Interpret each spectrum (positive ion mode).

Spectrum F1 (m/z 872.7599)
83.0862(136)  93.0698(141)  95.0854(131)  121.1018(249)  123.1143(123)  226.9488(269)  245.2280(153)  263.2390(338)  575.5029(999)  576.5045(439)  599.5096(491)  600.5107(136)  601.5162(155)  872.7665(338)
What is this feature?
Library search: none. No confident formula. By mass alone: 95.0854 C7H11+, 93.0698 C7H9+, 83.0862 C6H11+. Elutes at 21.1 min.

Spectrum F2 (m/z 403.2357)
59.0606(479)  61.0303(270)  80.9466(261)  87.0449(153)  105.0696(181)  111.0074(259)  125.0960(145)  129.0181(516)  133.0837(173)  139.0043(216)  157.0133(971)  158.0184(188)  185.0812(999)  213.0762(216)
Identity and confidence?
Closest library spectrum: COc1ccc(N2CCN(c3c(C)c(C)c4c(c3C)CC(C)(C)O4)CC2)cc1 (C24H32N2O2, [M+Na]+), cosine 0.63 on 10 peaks; too weak to name it. No confident formula. By mass alone: 125.0960 C8H13O+, 111.0074 C5H3O3+, 105.0696 C8H9+, 59.0606 C2H7N2+. Elutes at 24.0 min.

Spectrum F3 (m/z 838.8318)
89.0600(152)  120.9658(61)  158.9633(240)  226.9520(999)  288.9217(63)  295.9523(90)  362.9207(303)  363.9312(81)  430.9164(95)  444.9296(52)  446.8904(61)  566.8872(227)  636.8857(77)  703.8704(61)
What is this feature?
Reads as salt cluster ion (C12H8O20F6Na11+). Estimated probability 0.77. Elutes at 27.6 min.

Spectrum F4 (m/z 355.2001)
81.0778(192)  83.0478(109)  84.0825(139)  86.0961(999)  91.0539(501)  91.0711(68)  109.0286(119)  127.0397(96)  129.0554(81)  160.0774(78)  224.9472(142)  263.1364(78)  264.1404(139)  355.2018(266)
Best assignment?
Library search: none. No confident formula. By mass alone: 109.0286 C6H5O2+, 91.0539 C7H7+, 86.0961 C5H12N+. Commonly read as 91.0539 (benzyl or tropylium), 86.0961 (leucine or isoleucine immonium), though other structures fit. Elutes at 29.6 min.

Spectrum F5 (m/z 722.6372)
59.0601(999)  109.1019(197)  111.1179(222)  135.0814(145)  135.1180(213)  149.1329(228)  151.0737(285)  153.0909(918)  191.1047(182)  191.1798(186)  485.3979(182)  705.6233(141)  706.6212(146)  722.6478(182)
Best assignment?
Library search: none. No confident formula. By mass alone: 149.1329 C11H17+, 59.0601 C2H7N2+. Elutes at 21.3 min.

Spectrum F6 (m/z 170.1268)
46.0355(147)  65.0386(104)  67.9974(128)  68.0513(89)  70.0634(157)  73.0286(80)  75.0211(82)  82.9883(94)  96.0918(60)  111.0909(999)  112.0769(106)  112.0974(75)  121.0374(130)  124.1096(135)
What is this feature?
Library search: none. No confident formula. By mass alone: 111.0909 C6H11N2+. Elutes at 24.3 min.

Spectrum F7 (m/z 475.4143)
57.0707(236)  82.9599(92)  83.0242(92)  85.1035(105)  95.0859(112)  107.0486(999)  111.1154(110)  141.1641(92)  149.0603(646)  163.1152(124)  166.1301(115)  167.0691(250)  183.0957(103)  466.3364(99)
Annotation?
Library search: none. No confident formula. By mass alone: 141.1641 C10H21+, 95.0859 C7H11+, 83.0242 C3H3N2O+. Elutes at 21.9 min.

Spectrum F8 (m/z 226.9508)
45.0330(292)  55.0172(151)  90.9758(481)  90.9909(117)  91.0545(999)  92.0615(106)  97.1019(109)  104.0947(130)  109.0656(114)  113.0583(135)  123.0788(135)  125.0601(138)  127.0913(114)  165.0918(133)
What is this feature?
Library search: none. No confident formula. Elutes at 23.2 min.

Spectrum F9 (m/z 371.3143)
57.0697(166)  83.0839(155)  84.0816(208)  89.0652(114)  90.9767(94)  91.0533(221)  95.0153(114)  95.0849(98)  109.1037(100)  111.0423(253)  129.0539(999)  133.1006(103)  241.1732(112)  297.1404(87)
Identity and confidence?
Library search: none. No confident formula. By mass alone: 133.1006 C10H13+, 95.0849 C7H11+, 91.0533 C7H7+, 57.0697 C4H9+. Commonly read as 91.0533 (benzyl or tropylium), though other structures fit. Elutes at 26.1 min.

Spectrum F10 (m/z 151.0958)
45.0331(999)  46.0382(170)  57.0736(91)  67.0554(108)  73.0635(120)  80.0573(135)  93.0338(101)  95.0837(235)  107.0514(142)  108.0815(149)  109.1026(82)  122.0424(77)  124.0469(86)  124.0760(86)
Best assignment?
Best ion formula, uncertain: C6H15O4+. Elutes at 22.8 min.

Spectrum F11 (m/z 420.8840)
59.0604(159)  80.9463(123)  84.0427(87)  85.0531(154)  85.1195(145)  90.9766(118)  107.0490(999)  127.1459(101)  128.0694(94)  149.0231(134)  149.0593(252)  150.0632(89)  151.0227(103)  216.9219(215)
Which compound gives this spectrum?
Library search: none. No confident formula. By mass alone: 107.0490 C7H7O+, 59.0604 C2H7N2+. Elutes at 27.2 min.

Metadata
Organism or sample type: Nepenthes x ventrata
Mass spectrometer: Bruker Daltonics maXis series
Study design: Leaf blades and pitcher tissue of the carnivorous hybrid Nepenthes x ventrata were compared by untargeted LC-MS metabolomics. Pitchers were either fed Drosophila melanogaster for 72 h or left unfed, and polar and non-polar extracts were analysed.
Extract: non-polar (MTBE)
Treatment: fed Drosophila melanogaster
Time: 72 h
Method: diluted 1:10 injection, positive mode
Material: pitcher tissue
Dataset: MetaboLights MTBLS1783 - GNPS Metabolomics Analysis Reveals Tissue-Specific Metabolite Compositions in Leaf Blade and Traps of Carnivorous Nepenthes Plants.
Tags: GNPS Metabolomics MetaboLights
